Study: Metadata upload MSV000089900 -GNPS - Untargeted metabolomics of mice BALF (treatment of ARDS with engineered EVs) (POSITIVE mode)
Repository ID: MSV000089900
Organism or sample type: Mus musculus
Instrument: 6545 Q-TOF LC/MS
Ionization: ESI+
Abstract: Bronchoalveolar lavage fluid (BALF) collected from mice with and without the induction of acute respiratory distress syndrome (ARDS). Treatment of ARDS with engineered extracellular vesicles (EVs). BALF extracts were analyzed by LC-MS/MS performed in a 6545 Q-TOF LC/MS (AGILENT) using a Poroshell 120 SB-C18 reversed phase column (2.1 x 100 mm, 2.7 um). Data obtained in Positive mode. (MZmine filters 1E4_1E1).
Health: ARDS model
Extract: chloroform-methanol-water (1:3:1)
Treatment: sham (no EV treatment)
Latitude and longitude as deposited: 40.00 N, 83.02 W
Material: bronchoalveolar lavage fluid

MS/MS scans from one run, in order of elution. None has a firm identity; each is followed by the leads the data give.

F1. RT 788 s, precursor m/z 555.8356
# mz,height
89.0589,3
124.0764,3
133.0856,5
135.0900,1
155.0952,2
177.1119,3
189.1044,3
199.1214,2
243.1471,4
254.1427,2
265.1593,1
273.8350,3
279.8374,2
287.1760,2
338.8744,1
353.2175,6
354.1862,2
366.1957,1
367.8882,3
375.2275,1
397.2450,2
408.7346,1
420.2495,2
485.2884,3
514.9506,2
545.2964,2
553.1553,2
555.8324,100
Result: No formula scored well. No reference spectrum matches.

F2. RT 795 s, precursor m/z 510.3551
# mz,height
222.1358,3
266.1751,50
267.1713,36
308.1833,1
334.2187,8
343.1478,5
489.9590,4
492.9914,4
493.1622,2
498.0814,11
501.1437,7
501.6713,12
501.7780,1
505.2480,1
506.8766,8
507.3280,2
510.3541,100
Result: Formula candidates: C25H53NO7P+ (42% of fragment height). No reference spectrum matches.

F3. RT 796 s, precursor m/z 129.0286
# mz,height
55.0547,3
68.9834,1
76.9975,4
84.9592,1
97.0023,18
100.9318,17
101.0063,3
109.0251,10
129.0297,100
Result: Losses from the precursor: CH4O to 97.0023. No formula scored well. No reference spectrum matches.

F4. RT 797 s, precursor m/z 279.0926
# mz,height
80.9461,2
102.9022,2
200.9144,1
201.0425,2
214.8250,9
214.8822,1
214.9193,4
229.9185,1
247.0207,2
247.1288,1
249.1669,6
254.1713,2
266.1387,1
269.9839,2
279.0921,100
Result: Tentative composition C18H16OP+.

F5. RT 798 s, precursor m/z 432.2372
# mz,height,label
69.0338,17,C4H5O+
87.0439,4,C4H7O2+
91.0397,2,
93.0682,2,
101.0593,5,C5H9O2+
105.0699,100,C8H9+
105.1096,2,
106.0739,1,
119.0452,2,
120.0517,2,
121.0643,37,C8H9O+
129.0555,10,
130.0644,2,
137.0166,2,
147.0647,9,C6H11O4+
177.0925,2,
205.0843,2,
245.0738,1,
250.1758,1,
261.1780,3,
267.1200,4,
268.1221,2,
308.9823,3,
349.9156,2,
350.8323,2,
367.3147,4,
387.1782,7,C22H27O6+ (loss of C2H7N)
389.0446,3,
Result: Tentative composition C24H34NO6+.

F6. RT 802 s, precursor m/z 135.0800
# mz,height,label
57.9348,4,
58.9431,15,
59.0282,1,
70.9792,9,
71.9811,4,
79.0543,11,C6H7+ (loss of C3H4O)
84.9590,5,
91.0538,83,C7H7+ (loss of C2H4O)
91.0996,1,
92.0630,6,
102.9940,2,
105.0093,10,
105.0694,38,C8H9+ (loss of CH2O)
107.0840,3,
108.0890,2,
109.9547,2,
117.0528,10,
119.0490,9,C8H7O+ (loss of CH4)
135.0800,100,C9H11O+ (precursor)
Result: C9H11O+; most likely C9H10O as [M+H]+. No structure assigned.

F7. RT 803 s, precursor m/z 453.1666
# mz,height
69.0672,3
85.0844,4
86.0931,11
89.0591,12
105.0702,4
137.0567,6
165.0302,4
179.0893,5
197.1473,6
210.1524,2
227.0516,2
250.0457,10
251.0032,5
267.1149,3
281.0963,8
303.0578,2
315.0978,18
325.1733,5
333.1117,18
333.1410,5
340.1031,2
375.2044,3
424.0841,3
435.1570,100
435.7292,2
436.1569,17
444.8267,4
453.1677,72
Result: Losses from the precursor: H2O to 435.1570. No formula scored well. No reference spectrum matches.

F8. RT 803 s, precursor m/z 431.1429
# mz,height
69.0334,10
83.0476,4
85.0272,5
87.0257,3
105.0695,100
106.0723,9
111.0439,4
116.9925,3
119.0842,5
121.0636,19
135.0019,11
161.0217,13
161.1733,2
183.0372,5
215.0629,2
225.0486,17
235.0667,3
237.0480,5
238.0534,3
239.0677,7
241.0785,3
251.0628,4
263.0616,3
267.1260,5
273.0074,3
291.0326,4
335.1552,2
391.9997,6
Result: No formula scored well. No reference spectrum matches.

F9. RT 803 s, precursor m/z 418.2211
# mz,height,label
57.0305,3,
69.0324,14,C4H5O+
87.0430,5,C4H7O2+
89.0604,10,
91.0381,2,
103.0370,6,
105.0695,100,C8H9+
112.1004,6,
121.0649,36,C8H9O+
133.0830,2,
145.0910,2,
147.0065,5,
147.0654,2,
178.0874,2,
188.0928,5,
221.1509,2,
234.0634,6,
242.2061,3,
256.2587,4,
267.1199,4,
274.8384,2,
298.0815,2,
299.7630,3,
301.1416,2,
301.9124,5,
319.0970,2,
325.0463,2,
353.8233,5,
Result: Tentative composition C23H32NO6+. A better scan would help confirm this.

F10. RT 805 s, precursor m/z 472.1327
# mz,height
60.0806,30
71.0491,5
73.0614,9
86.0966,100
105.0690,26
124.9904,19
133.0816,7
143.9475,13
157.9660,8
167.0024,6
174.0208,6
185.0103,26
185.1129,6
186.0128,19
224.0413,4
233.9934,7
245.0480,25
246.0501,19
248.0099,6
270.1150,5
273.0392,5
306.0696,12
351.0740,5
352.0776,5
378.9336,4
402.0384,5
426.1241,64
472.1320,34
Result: No formula scored well. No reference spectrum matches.

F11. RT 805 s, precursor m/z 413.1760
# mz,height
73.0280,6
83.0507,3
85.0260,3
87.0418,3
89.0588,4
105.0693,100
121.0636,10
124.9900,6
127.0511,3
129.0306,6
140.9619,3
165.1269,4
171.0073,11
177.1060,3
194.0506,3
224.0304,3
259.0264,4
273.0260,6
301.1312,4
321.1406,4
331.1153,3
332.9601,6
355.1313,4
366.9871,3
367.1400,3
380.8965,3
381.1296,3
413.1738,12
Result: No formula scored well. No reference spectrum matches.

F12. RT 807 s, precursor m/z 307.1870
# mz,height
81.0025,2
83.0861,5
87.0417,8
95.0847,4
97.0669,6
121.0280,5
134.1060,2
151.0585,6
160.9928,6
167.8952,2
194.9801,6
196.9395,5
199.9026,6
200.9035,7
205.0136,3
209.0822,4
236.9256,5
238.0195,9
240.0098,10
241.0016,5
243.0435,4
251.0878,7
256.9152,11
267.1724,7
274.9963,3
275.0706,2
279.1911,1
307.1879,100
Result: Losses from the precursor: CO to 279.1911. No formula scored well. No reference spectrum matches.

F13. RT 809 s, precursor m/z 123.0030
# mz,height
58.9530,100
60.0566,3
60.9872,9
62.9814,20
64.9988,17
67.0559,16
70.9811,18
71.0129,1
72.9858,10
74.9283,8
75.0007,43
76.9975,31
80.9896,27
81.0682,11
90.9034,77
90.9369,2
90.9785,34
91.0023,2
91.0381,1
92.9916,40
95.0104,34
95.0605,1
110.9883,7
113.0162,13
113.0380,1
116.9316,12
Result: Reads as inorganic or metal-containing ion. A better scan would help confirm this.

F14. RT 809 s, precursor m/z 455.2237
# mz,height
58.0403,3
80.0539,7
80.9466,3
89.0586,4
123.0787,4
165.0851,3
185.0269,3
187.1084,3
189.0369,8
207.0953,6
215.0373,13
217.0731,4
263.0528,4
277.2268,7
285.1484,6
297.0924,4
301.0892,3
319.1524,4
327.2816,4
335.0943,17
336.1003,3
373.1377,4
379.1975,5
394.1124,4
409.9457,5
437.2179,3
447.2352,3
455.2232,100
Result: No formula scored well. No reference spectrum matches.

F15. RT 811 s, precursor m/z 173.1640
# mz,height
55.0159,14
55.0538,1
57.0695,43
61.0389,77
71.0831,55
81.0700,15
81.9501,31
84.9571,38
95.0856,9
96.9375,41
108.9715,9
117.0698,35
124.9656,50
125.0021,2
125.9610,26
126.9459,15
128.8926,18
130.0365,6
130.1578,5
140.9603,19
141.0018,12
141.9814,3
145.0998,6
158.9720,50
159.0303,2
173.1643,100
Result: Tentative composition C9H21N2O+. Much of the strong signal is not assigned to this ion.

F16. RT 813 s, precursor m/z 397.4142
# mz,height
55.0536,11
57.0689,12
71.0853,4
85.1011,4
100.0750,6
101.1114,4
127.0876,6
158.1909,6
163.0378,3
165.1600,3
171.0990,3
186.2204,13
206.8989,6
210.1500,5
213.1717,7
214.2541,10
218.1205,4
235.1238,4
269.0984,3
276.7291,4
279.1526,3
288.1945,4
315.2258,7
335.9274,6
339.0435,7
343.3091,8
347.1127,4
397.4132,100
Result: Tentative composition C25H53N2O+.

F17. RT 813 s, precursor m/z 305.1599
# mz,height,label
57.0688,8,C4H9+
83.0865,7,
84.9568,5,
91.0539,14,C7H7+
96.9884,12,
111.0447,12,
129.0179,100,C5H5O4+
139.0033,11,
147.0284,13,C5H7O5+
157.0116,3,
185.0784,16,
186.1107,11,
207.1307,7,
208.9334,10,
214.2161,5,
223.1001,4,
240.9942,8,
241.0645,4,
243.1199,4,
246.0792,11,
251.0060,5,
255.0861,4,
261.0100,5,
262.9869,4,
269.1368,6,C14H21O5+ (loss of 2 H2O)
272.9923,4,
287.0217,4,
287.0588,10,
Result: Tentative composition C14H25O7+. A better scan would help confirm this.
Chance of each structure for C14H24O7 [M+H]+: 5-butoxy-3-butoxycarbonyl-3-hydroxy-5-oxopentanoic acid, CCCCOC(=O)CC(O)(CC(=O)O)C(=O)OCCCC 0.22 | 1,3-Dibutyl citrate, CCCCOC(=O)CC(O)(CC(=O)OCCCC)C(=O)O 0.14 | not listed 0.64

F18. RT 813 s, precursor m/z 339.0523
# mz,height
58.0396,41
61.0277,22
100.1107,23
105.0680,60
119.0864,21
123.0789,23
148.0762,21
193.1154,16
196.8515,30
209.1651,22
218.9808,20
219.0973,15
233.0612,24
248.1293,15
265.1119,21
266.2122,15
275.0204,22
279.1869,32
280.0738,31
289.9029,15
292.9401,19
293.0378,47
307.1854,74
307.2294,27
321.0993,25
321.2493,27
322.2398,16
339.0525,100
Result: No formula scored well. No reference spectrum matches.

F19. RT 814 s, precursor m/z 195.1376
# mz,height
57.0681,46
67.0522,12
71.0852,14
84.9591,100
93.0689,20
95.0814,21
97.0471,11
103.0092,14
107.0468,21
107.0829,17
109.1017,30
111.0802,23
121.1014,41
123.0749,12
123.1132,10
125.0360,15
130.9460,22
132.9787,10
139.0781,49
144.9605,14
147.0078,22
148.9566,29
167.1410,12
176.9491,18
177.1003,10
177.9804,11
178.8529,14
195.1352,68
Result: No formula scored well. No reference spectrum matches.
